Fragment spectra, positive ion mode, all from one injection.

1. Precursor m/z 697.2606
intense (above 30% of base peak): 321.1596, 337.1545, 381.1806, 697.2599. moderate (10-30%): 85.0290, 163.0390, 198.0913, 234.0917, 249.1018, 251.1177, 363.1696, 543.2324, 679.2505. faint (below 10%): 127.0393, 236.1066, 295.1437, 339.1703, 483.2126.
Best ion formula, uncertain: C35H41N2O13+. tR 4.5 min.
Peak formulas, by exact mass: 697.2599 = precursor; 679.2505 = C35H39N2O12+ (loss of H2O); 543.2324 = C28H35N2O9+ (loss of C7H6O4); 483.2126 = C26H31N2O7+; 381.1806 = C22H25N2O4+; 363.1696 = C22H23N2O3+; 339.1703 = C20H23N2O3+; 337.1545 = C20H21N2O3+; 321.1596 = C20H21N2O2+; 295.1437 = C18H19N2O2+; 251.1177 = C16H15N2O+; 249.1018 = C16H13N2O+; 236.1066 = C16H14NO+; 234.0917 = C16H12NO+; 198.0913 = C13H12NO+; 163.0390 = C9H7O3+; 127.0393 = C6H7O3+; 85.0290 = C4H5O2+

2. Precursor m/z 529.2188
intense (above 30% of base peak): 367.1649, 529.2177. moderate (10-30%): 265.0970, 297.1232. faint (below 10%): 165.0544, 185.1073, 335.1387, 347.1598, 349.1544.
[M+H]+ of C27H32N2O9; a weak lead is 3,4-dehydro-strictosidine, C=CC1C(OC2OC(CO)C(O)C(O)C2O)OC=C(C(=O)OC)C1CC1=NCCc2c1[nH]c1ccccc21 or something close to it. tR 4.6 min.
Chance of each structure for C27H32N2O9 [M+H]+: 3,4-dehydro-strictosidine, C=CC1C(OC2OC(CO)C(O)C(O)C2O)OC=C(C(=O)OC)C1CC1=NCCc2c1[nH]c1ccccc21: 40%; C=CC1C(O)OC=C(C(=O)OC)C1CC1=NCCc2c1n(C1OC(CO)C(O)C(O)C1O)c1ccccc21 (in silico): 3%; none of these: 57%
Peak formulas, by exact mass: 529.2177 = precursor; 367.1649 = C21H23N2O4+ (loss of C6H10O5); 349.1544 = C21H21N2O3+ (loss of C6H12O6); 335.1387 = C20H19N2O3+ (loss of C7H14O6); 297.1232 = C17H17N2O3+; 265.0970 = C16H13N2O2+; 165.0544 = C9H9O3+

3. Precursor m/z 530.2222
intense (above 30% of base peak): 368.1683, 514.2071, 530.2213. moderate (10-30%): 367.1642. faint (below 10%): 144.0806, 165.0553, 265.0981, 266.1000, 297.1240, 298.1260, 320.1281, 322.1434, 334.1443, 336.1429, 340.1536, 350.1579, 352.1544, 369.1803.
The ion is C27H33N2O9+. The selected precursor is its M+1 isotope peak. tR 4.6 min.

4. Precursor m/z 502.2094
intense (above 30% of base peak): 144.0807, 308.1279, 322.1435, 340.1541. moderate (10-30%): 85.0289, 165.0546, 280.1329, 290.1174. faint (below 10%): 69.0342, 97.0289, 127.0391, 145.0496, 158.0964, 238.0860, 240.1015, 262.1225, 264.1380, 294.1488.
Fragments with one fitting formula: 158.0964 C11H12N+, 145.0496 C6H9O4+, 144.0807 C10H10N+, 127.0391 C6H7O3+, 97.0289 C5H5O2+, 85.0289 C4H5O2+. tR 4.6 min.

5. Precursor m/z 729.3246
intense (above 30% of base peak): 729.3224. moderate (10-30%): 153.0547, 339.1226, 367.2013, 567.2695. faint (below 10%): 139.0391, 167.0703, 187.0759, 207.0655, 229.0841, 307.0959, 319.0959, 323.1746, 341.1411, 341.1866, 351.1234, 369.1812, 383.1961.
Best ion formula, uncertain: C37H49N2O13+. A better scan would help confirm this. tR 4.7 min.
Peak formulas, by exact mass: 729.3224 = precursor; 567.2695 = C31H39N2O8+ (loss of C6H10O5); 383.1961 = C22H27N2O4+; 369.1812 = C21H25N2O4+; 367.2013 = C22H27N2O3+; 351.1234 = C21H19O5+; 341.1866 = C20H25N2O3+; 339.1226 = C20H19O5+; 323.1746 = C20H23N2O2+; 319.0959 = C20H15O4+; 307.0959 = C19H15O4+; 207.0655 = C11H11O4+; 187.0759 = C12H11O2+; 167.0703 = C9H11O3+; 153.0547 = C8H9O3+; 139.0391 = C7H7O3+

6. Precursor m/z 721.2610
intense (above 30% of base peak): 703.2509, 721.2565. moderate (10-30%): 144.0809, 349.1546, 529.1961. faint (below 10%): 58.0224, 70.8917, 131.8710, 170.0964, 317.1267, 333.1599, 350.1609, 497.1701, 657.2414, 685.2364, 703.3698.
Candidate ion formulas, none certain: C34H41F3N4O8P+, score 0.39; C34H42FN2O14+, score 0.39; C37H41N2O13+, score 0.21. Mass differences fit H2O to 703.2509. Fragments with one fitting formula: 170.0964 C12H12N+, 144.0809 C10H10N+. tR 4.8 min.

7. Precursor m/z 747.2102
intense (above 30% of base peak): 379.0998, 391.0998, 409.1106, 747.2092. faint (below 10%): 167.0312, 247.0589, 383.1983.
[M+Na]+ of C33H40O18; a weak lead is Arillanin A, COc1cc(C=CC(=O)OC2C(O)C(CO)OC2(CO)OC2OC(COC(=O)C=Cc3cc(OC)c(O)c(OC)c3)C(O)C(O)C2O)ccc1O or something close to it. tR 4.8 min.
Chance of each structure for C33H40O18 [M+Na]+: Arillanin A, COc1cc(C=CC(=O)OC2C(O)C(CO)OC2(CO)OC2OC(COC(=O)C=Cc3cc(OC)c(O)c(OC)c3)C(O)C(O)C2O)ccc1O: 27%; COc1cc(C=CC(=O)OCC2OC(OC3(CO)OC(CO)C(O)C3OC(=O)C=Cc3cc(OC)c(O)c(OC)c3)C(O)C(O)C2O)ccc1O: 13%; COc1cc(C=CC(=O)OCC2OC(CO)(OC3OC(CO)C(O)C(OC(=O)C=Cc4cc(OC)c(O)c(OC)c4)C3O)C(O)C2O)ccc1O: 6%; COc1cc(C=CC(=O)OC2C(O)C(CO)OC(OC3(CO)OC(COC(=O)C=Cc4cc(OC)c(O)c(OC)c4)C(O)C3O)C2O)ccc1O: 5%; none of these: 49%
Peak formulas, by exact mass: 747.2092 = precursor; 409.1106 = C17H22NaO10+; 391.0998 = C17H20NaO9+; 383.1983 = C25H28NaO2+; 379.0998 = C16H20NaO9+; 167.0312 = C6H8NaO4+

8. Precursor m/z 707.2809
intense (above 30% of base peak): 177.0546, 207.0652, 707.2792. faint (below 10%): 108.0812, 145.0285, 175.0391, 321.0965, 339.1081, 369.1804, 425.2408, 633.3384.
Candidate ion formulas, none certain: C37H43N2O12+, score 0.52. The first would be C37H42N2O12 as [M+H]+. If C37H43N2O12+: fragments: 321.0965 C16H17O7+, 207.0652 C11H11O4+, 177.0546 C10H9O3+, 175.0391 C10H7O3+, 145.0285 C9H5O2+. tR 4.8 min.

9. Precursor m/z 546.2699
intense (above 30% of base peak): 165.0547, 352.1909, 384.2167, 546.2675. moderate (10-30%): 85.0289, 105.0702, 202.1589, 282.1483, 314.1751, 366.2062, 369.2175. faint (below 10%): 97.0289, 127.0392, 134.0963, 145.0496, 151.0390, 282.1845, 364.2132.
Ion C29H40NO9+, likely [M+H]+ of C29H39NO9; structure open. tR 4.8 min.
Peak formulas, by exact mass: 546.2675 = precursor; 384.2167 = C23H30NO4+ (loss of C6H10O5); 366.2062 = C23H28NO3+ (loss of C6H12O6); 352.1909 = C22H26NO3+ (loss of C7H14O6); 314.1751 = C19H24NO3+; 282.1845 = C19H24NO+; 282.1483 = C18H20NO2+; 202.1589 = C14H20N+; 165.0547 = C9H9O3+; 151.0390 = C8H7O3+; 145.0496 = C6H9O4+; 134.0963 = C9H12N+; 127.0392 = C6H7O3+; 105.0702 = C8H9+; 97.0289 = C5H5O2+; 85.0289 = C4H5O2+

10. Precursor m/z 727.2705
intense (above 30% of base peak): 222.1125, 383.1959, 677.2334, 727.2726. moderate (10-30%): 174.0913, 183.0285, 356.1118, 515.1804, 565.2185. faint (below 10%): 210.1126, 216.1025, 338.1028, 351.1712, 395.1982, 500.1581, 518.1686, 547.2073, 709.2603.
Mass differences fit H2O to 709.2603, C6H10O5 to 565.2185, C6H12O6 to 547.2073. tR 4.8 min.

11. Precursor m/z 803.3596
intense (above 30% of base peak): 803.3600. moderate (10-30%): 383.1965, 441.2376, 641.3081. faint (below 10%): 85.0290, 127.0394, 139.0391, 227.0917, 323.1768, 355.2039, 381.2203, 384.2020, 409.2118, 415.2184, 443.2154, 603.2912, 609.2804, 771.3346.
Mass differences fit CH4O to 771.3346, C6H10O5 to 641.3081. Fragments with one fitting formula: 139.0391 C7H7O3+, 127.0394 C6H7O3+. tR 4.9 min.

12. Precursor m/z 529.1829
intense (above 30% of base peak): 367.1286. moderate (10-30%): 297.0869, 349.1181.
Best ion formula, uncertain: C29H30NaO8+. Another ion of the same compound would help confirm this. tR 4.9 min.

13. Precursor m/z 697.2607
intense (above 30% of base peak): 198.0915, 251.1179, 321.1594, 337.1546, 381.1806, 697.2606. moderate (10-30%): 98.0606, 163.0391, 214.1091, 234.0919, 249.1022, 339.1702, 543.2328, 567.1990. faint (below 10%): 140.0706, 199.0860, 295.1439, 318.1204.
Best ion formula, uncertain: C35H41N2O13+. tR 4.9 min.
Peak formulas, by exact mass: 697.2606 = precursor; 567.1990 = C29H31N2O10+ (loss of C6H10O3); 543.2328 = C28H35N2O9+ (loss of C7H6O4); 381.1806 = C22H25N2O4+; 339.1702 = C20H23N2O3+; 337.1546 = C20H21N2O3+; 321.1594 = C20H21N2O2+; 295.1439 = C18H19N2O2+; 251.1179 = C16H15N2O+; 249.1022 = C16H13N2O+; 234.0919 = C16H12NO+; 199.0860 = C12H11N2O+; 198.0915 = C13H12NO+; 163.0391 = C9H7O3+; 140.0706 = C7H10NO2+; 98.0606 = C5H8NO+

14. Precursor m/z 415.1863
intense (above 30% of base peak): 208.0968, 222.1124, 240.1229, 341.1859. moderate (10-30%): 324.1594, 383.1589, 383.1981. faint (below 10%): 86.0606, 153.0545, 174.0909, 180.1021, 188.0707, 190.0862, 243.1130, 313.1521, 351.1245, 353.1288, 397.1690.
Ion C22H27N2O6+, likely [M+H]+ of C22H26N2O6; structure open. tR 4.9 min.
Peak formulas, by exact mass: 341.1859 = C20H25N2O3+ (loss of C2H2O3); 324.1594 = C20H22NO3+ (loss of C2H5NO3); 243.1130 = C14H15N2O2+ (loss of C8H12O4); 240.1229 = C12H18NO4+ (loss of C10H9NO2); 222.1124 = C12H16NO3+ (loss of C10H11NO3); 208.0968 = C11H14NO3+; 190.0862 = C11H12NO2+; 188.0707 = C11H10NO2+; 180.1021 = C10H14NO2+; 174.0909 = C11H12NO+; 153.0545 = C8H9O3+; 86.0606 = C4H8NO+

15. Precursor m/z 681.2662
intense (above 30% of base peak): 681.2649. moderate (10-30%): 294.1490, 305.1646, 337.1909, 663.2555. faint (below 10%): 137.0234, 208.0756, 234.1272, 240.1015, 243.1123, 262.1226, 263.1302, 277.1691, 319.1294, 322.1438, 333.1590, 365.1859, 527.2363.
Candidate ion formulas, none certain: C35H41N2O12+, score 0.34. Mass differences fit H2O to 663.2555. tR 4.9 min.

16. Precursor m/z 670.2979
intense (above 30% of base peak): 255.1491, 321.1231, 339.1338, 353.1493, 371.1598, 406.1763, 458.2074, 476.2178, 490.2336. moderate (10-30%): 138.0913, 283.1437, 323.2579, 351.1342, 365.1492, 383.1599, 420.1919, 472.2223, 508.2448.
Mass differences fit C6H10O5 to 508.2448, C6H12O6 to 490.2336. Fragments with one fitting formula: 138.0913 C8H12NO+. tR 4.9 min.

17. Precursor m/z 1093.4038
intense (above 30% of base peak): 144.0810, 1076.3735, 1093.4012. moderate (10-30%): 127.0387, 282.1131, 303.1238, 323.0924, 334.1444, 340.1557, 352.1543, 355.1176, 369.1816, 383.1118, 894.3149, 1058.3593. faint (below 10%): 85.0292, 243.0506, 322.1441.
Fragments with one fitting formula: 144.0810 C10H10N+, 127.0387 C6H7O3+. tR 5.0 min.

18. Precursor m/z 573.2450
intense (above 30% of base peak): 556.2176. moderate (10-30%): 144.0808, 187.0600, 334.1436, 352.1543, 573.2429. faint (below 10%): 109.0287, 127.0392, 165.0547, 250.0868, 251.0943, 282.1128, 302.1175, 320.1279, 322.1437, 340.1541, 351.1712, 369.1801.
Candidate ion formulas, none certain: C29H37N2O10+, score 0.59; C30H41N2O5S2+, score 0.26. The first would be C29H33NO10 as [M+NH4]+. If C29H37N2O10+: assigned ions: 556.2176 C29H34NO10+, 369.1801 C21H25N2O4+, 352.1543 C21H22NO4+, 340.1541 C20H22NO4+, 334.1436 C21H20NO3+, 322.1437 C20H20NO3+, 320.1279 C20H18NO3+, 302.1175 C20H16NO2+, 282.1128 C17H16NO3+, 187.0600 C8H11O5+, 165.0547 C9H9O3+, 144.0808 C10H10N+, 127.0392 C6H7O3+, 109.0287 C6H5O2+. Mass differences fit NH3 to 556.2176. tR 5.0 min.

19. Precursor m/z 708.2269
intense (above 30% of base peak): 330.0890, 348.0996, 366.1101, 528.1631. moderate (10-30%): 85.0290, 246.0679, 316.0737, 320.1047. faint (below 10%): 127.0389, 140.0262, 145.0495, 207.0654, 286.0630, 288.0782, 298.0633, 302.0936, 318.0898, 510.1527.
Candidate ion formulas, none certain: C29H43NO17P+, score 0.21. Mass differences fit C6H12O6 to 528.1631. Fragments with one fitting formula: 127.0389 C6H7O3+. tR 5.0 min.

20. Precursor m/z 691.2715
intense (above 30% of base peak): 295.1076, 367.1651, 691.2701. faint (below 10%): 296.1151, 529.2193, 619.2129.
Candidate ion formulas, none certain: C33H43N2O14+, score 0.18. Mass differences fit C12H20O10 to 367.1651. tR 5.0 min.

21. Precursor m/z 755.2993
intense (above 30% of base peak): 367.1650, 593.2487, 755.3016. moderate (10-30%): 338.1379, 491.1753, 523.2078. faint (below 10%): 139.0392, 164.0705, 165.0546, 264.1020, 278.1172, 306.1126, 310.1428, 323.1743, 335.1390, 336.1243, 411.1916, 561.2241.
Best ion formula, uncertain: C38H47N2O14+. tR 5.0 min.
Peak formulas, by exact mass: 755.3016 = precursor; 593.2487 = C32H37N2O9+ (loss of C6H10O5); 561.2241 = C31H33N2O8+ (loss of C7H14O6); 523.2078 = C28H31N2O8+; 491.1753 = C21H31O13+; 411.1916 = C23H27N2O5+; 367.1650 = C21H23N2O4+; 338.1379 = C20H20NO4+; 335.1390 = C20H19N2O3+; 306.1126 = C19H16NO3+; 278.1172 = C18H16NO2+; 264.1020 = C17H14NO2+; 165.0546 = C9H9O3+

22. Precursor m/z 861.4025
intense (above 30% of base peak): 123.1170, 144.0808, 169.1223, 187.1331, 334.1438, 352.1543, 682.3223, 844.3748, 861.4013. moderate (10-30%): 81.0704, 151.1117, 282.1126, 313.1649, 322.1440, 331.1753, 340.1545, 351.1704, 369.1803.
Mass differences fit NH3 to 844.3748. Fragments with one fitting formula: 169.1223 C10H17O2+, 151.1117 C10H15O+, 144.0808 C10H10N+, 123.1170 C9H15+. tR 5.1 min.

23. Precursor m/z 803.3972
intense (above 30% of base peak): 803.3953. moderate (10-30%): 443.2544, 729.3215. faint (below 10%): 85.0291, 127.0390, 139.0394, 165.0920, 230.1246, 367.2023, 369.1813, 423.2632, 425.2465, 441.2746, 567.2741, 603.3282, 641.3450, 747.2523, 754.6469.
Mass differences fit C6H10O5 to 641.3450. Fragments with one fitting formula: 139.0394 C7H7O3+, 127.0390 C6H7O3+. tR 5.1 min.

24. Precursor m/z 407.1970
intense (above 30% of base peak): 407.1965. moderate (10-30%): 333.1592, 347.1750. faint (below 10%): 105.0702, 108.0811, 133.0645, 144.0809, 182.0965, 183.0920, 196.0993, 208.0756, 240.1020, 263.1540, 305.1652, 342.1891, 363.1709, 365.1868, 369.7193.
Candidate ion formulas, none certain: C24H27N2O4+, score 0.58. The first would be C24H26N2O4 as [M+H]+. If C24H27N2O4+: fragments: 365.1868 C22H25N2O3+, 347.1750 C22H23N2O2+, 333.1592 C21H21N2O2+, 263.1540 C18H19N2+, 240.1020 C15H14NO2+, 208.0756 C14H10NO+, 183.0920 C12H11N2+, 182.0965 C13H12N+, 144.0809 C10H10N+, 108.0811 C7H10N+, 105.0702 C8H9+. Mass differences fit C2H4O2 to 347.1750. tR 5.1 min.

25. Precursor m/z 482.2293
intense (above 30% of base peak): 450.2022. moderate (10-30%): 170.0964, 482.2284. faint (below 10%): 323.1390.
Ion C26H32N3O6+, likely [M+H]+ of C26H31N3O6; structure open. Class: Indoles and derivatives. tR 5.2 min.
Peak formulas, by exact mass: 482.2284 = precursor; 450.2022 = C25H28N3O5+ (loss of CH4O); 323.1390 = C19H19N2O3+ (loss of C7H13NO3); 170.0964 = C12H12N+

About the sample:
Species: Phyla scaberrima
Acquired on: Orbitrap Fusion
Setting: botanical garden, adult live plants
Material: leaf
Dataset: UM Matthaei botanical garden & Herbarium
